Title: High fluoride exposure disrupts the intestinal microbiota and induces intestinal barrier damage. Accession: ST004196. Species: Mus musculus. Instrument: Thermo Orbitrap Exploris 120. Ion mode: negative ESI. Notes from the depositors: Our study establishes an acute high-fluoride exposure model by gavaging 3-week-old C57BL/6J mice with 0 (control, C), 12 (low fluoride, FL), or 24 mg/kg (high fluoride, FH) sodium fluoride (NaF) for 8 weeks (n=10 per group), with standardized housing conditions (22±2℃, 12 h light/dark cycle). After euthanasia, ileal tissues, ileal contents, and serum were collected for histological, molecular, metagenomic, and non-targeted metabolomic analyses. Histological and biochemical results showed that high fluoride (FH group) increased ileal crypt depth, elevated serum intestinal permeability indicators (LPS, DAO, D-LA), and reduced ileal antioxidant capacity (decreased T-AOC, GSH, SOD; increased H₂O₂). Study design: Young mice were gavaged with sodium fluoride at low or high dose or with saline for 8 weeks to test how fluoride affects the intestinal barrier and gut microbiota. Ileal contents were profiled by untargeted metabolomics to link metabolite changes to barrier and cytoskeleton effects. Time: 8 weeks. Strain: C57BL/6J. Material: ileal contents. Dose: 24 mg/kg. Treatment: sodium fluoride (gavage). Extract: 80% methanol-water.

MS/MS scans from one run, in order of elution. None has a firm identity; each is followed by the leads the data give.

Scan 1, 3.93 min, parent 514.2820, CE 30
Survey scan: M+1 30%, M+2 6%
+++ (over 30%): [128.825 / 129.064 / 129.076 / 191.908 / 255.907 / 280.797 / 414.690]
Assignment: Ion formula probably C26H44NO7S-. This scan alone may not settle the call. Much of the strong signal is not assigned to this ion.

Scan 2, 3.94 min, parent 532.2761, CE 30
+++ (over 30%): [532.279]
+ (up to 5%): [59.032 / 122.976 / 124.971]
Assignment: Ion formula probably C26H44NO8S-. The selected precursor is its M+2 isotope peak. (p = 0.63)

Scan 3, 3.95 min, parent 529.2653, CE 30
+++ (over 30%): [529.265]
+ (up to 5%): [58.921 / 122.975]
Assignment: Ion formula probably C26H41O11-. This ion alone may not settle the call.
